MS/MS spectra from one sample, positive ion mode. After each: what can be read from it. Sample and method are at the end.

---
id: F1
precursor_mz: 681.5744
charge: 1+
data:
- [70.0655, 18, "C4H8N+"]
- [74.0967, 43, "C4H12N+"]
- [75.1002, 5]
- [115.0864, 100, "C5H11N2O+"]
- [116.0704, 8, "C5H10NO2+"]
- [119.0852, 12, "C9H11+"]
- [133.0968, 5, "C5H13N2O2+"]
- [237.2199, 2]
- [318.3147, 2]
- [333.2890, 6, "C21H37N2O+"]
- [351.2985, 16, "C21H39N2O2+"]
- [352.2824, 10]
- [369.3079, 9]
Assignment: Tentatively CCCCCCCCCCCCCC(CC(=O)NC(CCCN)C(=O)O)OC(=O)CC(O)CCCCCCCC1CC1CCCCCC or a related isomer (C40H76N2O6, [M+H]+). Likely class: Carboxylic acids and derivatives. Retention time: 26.9 min.
Ranked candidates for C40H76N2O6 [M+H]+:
CCCCCCCCCCCCCC(CC(=O)NC(CCCN)C(=O)O)OC(=O)C(O)CCCCCCCCC1CC1CCCCCC (0.30)
CCCCCCCCCCCCCC(CC(=O)NC(CCCN)C(=O)O)OC(=O)CC(O)CCCCCCCC1CC1CCCCCC (0.30)
not listed (0.40)

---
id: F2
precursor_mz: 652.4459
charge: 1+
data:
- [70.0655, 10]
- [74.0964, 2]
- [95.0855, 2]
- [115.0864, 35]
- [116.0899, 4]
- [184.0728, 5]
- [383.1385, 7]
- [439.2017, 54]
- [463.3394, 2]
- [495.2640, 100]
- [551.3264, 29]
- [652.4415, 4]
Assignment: Fragments with one fitting formula: 115.0864 C5H11N2O+, 70.0655 C4H8N+. Retention time: 26.7 min.

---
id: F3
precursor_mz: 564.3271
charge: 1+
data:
- [57.0704, 6, "C4H9+"]
- [67.0546, 33, "C5H7+"]
- [69.0701, 8, "C5H9+"]
- [81.0700, 9, "C6H9+"]
- [83.0857, 16, "C6H11+"]
- [85.0651, 15, "C5H9O+"]
- [89.0596, 14, "C4H9O2+"]
- [95.0491, 15, "C6H7O+"]
- [95.0857, 16, "C7H11+"]
- [113.0594, 26, "C6H9O2+"]
- [121.1010, 8, "C9H13+"]
- [135.1163, 7, "C10H15+"]
- [184.0725, 52, "C5H15NO4P+"]
- [236.2362, 37, "C16H30N+"]
- [254.2468, 8, "C16H32NO+"]
- [262.2505, 7]
- [311.2542, 8]
- [423.3091, 100, "C25H43O5+"]
Assignment: Best ion formula, uncertain: C27H51NO9P+. Likely class: Glycerophospholipids. Retention time: 26.9 min.

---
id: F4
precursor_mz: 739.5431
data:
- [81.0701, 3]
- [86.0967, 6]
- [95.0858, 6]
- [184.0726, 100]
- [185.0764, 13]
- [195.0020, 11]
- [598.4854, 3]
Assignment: Fragments with one fitting formula: 95.0858 C7H11+, 86.0967 C5H12N+. Retention time: 26.7 min.

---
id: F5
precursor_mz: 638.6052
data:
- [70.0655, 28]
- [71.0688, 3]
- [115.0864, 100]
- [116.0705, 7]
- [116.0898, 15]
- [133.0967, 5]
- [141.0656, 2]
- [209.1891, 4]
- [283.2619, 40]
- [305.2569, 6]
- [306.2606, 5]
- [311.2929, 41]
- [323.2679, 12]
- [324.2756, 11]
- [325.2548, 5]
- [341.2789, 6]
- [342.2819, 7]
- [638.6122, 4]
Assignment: Best ion formula, uncertain: C40H80NO4+. Much of the strong signal is not assigned to this ion. Retention time: 26.9 min.

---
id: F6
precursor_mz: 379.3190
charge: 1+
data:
- [57.0705, 2]
- [151.0747, 100, "C9H11O2+"]
- [167.9933, 7]
- [173.1316, 2]
- [266.2025, 11]
- [267.2095, 3]
Assignment: Best ion formula, uncertain: C24H43O3+. Retention time: 26.7 min.
Ranked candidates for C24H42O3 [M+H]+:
3-(4-pentadecylphenoxy)propane-1,2-diol, CCCCCCCCCCCCCCCc1ccc(OCC(O)CO)cc1 (0.10)
CCCCCCCCCCCCCC(O)CCc1ccc(OC)c(OC)c1 (in silico) (0.03)
not listed (0.87)

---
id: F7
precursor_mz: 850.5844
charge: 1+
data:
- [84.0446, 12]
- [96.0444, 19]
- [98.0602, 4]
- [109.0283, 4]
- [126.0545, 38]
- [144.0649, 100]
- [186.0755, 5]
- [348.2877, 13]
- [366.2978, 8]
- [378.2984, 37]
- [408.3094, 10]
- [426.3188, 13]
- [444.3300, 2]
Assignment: Fragments with one fitting formula: 144.0649 C6H10NO3+, 126.0545 C6H8NO2+, 96.0444 C5H6NO+, 84.0446 C4H6NO+. Retention time: 26.8 min.

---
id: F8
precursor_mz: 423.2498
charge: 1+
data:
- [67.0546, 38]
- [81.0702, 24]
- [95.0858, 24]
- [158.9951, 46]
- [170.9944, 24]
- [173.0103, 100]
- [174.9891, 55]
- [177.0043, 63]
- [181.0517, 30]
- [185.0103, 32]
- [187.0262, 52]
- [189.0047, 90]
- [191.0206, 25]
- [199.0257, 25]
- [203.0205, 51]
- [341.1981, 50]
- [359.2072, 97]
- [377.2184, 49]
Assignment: Fragments with one fitting formula: 95.0858 C7H11+, 81.0702 C6H9+, 67.0546 C5H7+. Retention time: 26.9 min.

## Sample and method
Sample origin: Pseudovibrio ascidiaceicola
Instrument: Q Exactive Plus
Preparation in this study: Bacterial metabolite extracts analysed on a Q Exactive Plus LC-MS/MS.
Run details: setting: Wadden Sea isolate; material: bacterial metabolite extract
Study: microbeMASST submission MPI Bremen
